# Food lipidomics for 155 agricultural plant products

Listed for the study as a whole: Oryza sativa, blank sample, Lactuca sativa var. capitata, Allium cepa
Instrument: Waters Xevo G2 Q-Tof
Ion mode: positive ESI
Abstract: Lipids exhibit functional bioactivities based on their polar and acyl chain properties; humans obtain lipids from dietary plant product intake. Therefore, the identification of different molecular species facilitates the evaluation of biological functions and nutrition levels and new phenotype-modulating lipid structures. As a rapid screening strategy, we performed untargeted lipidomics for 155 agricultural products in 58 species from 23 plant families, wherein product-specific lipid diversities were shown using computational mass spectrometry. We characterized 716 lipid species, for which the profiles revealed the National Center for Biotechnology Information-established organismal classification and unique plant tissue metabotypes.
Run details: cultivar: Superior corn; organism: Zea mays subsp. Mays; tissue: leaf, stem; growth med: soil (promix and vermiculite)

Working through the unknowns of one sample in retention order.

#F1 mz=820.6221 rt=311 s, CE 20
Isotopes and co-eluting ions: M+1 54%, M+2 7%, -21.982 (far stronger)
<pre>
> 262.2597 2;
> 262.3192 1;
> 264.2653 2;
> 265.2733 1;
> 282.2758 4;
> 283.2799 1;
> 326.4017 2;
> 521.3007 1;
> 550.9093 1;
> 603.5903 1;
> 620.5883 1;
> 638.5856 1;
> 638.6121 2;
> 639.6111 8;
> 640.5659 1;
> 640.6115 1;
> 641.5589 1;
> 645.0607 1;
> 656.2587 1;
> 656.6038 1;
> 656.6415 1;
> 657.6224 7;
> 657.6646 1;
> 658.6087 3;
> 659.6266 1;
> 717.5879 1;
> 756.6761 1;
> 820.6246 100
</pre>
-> A weak lead: HexCer 40:2;O3, C46H87NO9, [M+Na]+. This ion alone may not settle the call.
Peaks:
  820.6246: C46H87NNaO9+ precursor
  717.5879: C41H81O9+
  658.6087: C41H81NNaO3+
  640.5659: C40H75NNaO3+
  639.6111: C44H79O2+
  638.6121: C40H80NO4+
  264.2653: C16H35NNa+

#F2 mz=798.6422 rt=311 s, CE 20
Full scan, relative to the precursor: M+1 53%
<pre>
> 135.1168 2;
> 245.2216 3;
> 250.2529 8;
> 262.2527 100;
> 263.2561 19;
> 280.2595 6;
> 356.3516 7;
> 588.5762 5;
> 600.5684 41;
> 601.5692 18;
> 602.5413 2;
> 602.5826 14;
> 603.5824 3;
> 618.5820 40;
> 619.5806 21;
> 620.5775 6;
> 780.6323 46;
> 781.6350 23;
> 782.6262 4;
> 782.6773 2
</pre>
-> A weak lead: HexCer 40:2;O3, C46H87NO9, [M+H]+.
Peaks:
  780.6323: C46H86NO8+ loss of H2O
  620.5775: C43H74NO+
  619.5806: C44H75O+
  618.5820: C40H76NO3+
  356.3516: C22H46NO2+
  262.2527: C18H32N+
  250.2529: C17H32N+

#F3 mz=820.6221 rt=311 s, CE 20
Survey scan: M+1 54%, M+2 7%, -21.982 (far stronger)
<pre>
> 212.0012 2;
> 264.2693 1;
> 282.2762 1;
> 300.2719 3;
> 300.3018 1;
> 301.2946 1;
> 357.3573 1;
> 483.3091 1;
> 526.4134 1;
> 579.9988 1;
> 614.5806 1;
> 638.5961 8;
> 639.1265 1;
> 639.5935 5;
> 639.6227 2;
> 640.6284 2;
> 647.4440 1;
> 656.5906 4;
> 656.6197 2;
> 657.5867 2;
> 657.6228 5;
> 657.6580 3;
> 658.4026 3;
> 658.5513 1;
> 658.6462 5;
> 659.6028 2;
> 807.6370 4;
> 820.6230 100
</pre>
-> A weak lead: HexCer 40:2;O3, C46H87NO9, [M+Na]+. This ion alone may not settle the call.
Peaks:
  820.6230: C46H87NNaO9+ precursor
  656.6197: C40H82NO5+
  639.5935: C40H79O5+
  526.4134: C30H56NO6+
  264.2693: C18H34N+
  212.0012: C2H7NNaO9+

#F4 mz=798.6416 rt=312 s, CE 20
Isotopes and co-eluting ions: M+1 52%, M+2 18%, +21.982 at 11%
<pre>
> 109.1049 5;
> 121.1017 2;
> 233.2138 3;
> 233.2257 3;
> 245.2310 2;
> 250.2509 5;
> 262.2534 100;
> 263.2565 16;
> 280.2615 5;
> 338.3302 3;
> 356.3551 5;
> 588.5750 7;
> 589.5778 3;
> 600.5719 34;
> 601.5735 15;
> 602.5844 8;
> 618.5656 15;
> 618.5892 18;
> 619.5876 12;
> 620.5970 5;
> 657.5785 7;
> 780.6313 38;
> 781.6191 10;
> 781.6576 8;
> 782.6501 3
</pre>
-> A weak lead: HexCer 40:2;O3, C46H87NO9, [M+H]+.
Peaks:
  781.6191: C46H85O9+ loss of NH3
  780.6313: C46H86NO8+ loss of H2O
  657.5785: C43H77O4+
  620.5970: C40H78NO3+
  618.5656: C36H76NO6+
  602.5844: C40H76NO2+
  600.5719: C40H74NO2+
  588.5750: C39H74NO2+
  262.2534: C18H32N+

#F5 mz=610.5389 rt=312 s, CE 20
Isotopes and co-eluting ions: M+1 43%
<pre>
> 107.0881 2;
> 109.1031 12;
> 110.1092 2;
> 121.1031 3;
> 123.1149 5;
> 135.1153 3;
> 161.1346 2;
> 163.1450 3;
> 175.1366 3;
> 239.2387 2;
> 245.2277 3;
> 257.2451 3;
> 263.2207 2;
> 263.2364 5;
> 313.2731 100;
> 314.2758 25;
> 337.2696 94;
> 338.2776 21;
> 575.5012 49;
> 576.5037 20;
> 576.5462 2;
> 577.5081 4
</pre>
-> The ion is C37H72NO5+. A better scan would help confirm this.

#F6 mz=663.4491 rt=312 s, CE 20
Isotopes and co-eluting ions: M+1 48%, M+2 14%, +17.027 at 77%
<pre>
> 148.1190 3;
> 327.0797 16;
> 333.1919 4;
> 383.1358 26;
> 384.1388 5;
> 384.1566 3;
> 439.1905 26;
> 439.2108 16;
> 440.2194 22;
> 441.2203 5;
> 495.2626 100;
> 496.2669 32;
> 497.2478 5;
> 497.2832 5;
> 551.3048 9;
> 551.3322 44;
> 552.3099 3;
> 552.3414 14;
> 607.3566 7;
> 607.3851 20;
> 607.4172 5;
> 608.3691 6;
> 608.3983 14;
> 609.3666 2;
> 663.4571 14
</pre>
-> The ion is C42H64O4P+. A better scan would help confirm this.

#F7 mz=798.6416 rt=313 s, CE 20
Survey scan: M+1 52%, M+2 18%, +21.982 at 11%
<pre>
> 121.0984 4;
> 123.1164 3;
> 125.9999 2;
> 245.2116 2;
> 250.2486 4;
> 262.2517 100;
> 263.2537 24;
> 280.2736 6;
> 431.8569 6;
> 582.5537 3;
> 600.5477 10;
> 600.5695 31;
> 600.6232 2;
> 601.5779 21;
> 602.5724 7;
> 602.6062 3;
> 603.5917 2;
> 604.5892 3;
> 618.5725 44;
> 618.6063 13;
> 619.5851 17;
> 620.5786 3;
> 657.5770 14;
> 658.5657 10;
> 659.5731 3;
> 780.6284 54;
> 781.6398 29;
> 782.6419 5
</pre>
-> A weak lead: HexCer 40:2;O3, C46H87NO9, [M+H]+.
Peaks:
  781.6398: C46H87NO8+•
  658.5657: C38H76NO7+
  619.5851: C44H75O+
  618.6063: C45H78+•
  618.5725: C44H74O+•
  602.5724: C36H76NO5+
  601.5779: C37H77O5+
  600.5695: C40H74NO2+
  600.5477: C40H72O3+•
  262.2517: C18H32N+

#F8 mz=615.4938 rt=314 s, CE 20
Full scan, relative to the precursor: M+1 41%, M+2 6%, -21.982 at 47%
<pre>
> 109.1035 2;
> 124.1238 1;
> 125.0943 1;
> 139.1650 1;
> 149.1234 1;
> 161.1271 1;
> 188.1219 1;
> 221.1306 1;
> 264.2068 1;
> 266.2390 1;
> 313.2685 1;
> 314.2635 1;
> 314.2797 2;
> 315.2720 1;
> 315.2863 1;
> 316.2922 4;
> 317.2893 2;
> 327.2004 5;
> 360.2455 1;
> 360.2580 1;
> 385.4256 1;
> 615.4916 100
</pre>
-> The ion is C37H68NaO5+. This ion alone may not settle the call.

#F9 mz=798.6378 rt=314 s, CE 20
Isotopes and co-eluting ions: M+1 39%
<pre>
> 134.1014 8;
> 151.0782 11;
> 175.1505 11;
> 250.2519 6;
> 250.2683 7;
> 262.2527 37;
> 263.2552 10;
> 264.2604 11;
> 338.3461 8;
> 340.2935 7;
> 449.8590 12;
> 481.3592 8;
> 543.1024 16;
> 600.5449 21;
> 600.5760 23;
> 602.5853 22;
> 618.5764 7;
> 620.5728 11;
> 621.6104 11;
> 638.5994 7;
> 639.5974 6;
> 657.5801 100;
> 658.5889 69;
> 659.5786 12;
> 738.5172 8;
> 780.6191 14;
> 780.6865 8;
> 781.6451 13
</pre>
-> A weak lead: HexCer 40:2;O3, C46H87NO9, [M+H]+. A better scan would help confirm this.
Peaks:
  781.6451: C46H87NO8+•
  659.5786: C39H79O7+
  658.5889: C43H78O4+•
  657.5801: C43H77O4+
  602.5853: C40H76NO2+
  600.5449: C40H72O3+•
  262.2527: C18H32N+
  250.2519: C17H32N+

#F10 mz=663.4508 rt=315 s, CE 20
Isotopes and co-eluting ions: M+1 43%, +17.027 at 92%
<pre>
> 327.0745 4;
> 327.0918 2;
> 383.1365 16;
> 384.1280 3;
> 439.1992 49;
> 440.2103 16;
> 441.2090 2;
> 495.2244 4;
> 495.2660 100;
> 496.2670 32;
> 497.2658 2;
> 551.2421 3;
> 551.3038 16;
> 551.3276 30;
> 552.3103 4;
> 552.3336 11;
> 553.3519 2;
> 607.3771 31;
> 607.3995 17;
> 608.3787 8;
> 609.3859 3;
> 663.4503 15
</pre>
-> The ion is C42H64O4P+. A better scan would help confirm this.

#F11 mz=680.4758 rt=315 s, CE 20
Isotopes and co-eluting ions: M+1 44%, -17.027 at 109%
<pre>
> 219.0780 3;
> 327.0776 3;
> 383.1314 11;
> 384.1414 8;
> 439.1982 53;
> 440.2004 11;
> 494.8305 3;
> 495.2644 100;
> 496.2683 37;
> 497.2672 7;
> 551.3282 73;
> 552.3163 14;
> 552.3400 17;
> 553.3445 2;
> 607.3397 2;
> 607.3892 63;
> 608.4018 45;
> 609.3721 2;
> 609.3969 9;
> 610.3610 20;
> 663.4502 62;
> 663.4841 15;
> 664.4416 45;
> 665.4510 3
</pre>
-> Likely Tris(2,4-di-tert-butylphenyl)phosphate, CC(C)(C)c1ccc(OP(=O)(Oc2ccc(C(C)(C)C)cc2C(C)(C)C)Oc2ccc(C(C)(C)C)cc2C(C)(C)C)c(C(C)(C)C)c1 (C42H63O4P, [M+NH4]+). Likely class: Organic phosphoric acids and derivatives.
Peaks:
  663.4502: C42H64O4P+ loss of NH3
  608.4018: C38H57O4P+•
  607.3892: C38H56O4P+ loss of C4H11N
  551.3282: C34H48O4P+
  495.2644: C30H40O4P+
Possible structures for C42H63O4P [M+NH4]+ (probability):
  Tris(2,4-di-tert-butylphenyl)phosphate, CC(C)(C)c1ccc(OP(=O)(Oc2ccc(C(C)(C)C)cc2C(C)(C)C)Oc2ccc(C(C)(C)C)cc2C(C)(C)C)c(C(C)(C)C)c1 (0.77)
  something else (0.23)

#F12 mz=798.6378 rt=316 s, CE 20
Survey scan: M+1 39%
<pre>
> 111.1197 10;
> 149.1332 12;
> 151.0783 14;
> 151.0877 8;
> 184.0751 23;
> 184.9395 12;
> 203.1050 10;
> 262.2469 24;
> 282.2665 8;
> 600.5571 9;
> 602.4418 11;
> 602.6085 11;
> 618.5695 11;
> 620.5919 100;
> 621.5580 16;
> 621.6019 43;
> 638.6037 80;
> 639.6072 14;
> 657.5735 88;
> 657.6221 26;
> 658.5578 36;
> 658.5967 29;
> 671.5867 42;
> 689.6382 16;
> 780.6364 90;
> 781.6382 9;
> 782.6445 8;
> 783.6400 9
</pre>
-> The ion is C46H88NO9+. Likely class: Sphingolipids. A better scan would help confirm this.
Peaks:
  780.6364: C46H86NO8+ loss of H2O
  671.5867: C43H77NO4+•
  658.5967: C39H80NO6+
  658.5578: C38H76NO7+
  657.6221: C44H81O3+
  621.5580: C43H73O2+
  620.5919: C44H76O+•
  618.5695: C36H76NO6+
  600.5571: C36H74NO5+
  184.0751: C12H10NO+
  149.1332: C11H17+

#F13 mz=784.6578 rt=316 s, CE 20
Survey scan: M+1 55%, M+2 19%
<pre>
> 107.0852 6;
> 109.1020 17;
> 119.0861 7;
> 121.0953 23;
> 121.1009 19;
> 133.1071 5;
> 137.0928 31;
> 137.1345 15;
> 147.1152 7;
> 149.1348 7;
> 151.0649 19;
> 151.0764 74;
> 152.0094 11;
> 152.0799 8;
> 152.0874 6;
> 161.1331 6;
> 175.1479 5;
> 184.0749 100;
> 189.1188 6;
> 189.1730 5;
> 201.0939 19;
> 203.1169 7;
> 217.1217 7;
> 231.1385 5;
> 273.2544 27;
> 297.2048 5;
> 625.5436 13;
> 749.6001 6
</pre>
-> Fragments with one fitting formula: 161.1331 C12H17+, 121.1009 C9H13+, 119.0861 C9H11+, 109.1020 C8H13+, 107.0852 C8H11+. Formula: undetermined. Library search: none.

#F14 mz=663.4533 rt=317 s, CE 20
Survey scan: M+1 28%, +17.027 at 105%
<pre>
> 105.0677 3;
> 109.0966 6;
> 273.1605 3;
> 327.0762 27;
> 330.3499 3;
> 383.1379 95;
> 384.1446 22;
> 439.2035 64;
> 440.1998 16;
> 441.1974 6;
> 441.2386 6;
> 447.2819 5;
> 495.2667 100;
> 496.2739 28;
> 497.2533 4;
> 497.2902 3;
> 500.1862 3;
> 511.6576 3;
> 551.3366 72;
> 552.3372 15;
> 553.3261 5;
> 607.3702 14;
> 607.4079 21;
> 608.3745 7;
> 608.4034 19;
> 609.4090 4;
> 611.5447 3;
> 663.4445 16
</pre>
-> The ion is C42H64O4P+. A better scan would help confirm this.

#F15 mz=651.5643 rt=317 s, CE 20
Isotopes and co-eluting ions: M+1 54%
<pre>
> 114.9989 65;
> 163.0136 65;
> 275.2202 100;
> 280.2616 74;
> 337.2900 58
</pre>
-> Ion formula probably C39H75N2O5+. This ion alone may not settle the call.

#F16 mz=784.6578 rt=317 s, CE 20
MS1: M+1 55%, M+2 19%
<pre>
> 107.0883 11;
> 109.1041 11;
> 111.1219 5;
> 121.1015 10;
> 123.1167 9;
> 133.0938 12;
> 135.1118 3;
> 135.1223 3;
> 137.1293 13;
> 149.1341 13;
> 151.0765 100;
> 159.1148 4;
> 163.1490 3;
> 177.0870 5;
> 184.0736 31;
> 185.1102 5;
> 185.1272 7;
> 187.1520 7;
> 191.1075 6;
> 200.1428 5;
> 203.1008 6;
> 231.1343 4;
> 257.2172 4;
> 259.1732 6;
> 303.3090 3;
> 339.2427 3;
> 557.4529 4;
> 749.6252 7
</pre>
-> Fragments with one fitting formula: 123.1167 C9H15+, 121.1015 C9H13+. Formula: undetermined. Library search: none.

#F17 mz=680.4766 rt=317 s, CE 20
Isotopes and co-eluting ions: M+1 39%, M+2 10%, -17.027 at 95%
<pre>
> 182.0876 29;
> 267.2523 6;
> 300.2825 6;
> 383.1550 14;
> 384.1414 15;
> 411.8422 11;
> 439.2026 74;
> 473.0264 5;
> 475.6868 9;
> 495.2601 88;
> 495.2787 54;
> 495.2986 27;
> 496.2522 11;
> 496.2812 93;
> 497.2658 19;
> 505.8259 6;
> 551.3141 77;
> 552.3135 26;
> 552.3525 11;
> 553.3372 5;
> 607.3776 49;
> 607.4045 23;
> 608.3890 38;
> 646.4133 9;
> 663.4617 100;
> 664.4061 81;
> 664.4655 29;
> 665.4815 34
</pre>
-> Ion formula probably C42H67NO4P+. This ion alone may not settle the call. Much of the strong signal is not assigned to this ion.

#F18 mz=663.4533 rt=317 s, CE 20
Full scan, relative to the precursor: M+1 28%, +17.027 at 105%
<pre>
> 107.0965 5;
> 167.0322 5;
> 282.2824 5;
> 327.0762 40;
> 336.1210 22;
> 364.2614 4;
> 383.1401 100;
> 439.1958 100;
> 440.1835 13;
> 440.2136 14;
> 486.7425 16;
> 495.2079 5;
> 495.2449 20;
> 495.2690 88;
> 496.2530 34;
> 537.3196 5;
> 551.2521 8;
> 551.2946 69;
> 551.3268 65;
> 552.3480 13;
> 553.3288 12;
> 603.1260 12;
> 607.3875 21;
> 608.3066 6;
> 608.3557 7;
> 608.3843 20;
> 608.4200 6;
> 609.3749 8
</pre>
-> The ion is C42H64O4P+.

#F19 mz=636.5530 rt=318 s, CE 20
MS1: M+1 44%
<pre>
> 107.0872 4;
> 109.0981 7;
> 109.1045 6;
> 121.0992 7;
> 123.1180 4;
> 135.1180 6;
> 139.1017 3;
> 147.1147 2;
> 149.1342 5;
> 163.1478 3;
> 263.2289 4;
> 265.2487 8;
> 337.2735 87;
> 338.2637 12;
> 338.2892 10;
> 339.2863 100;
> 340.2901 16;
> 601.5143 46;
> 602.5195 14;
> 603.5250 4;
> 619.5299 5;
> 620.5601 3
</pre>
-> The ion is C39H74NO5+. A better scan would help confirm this.
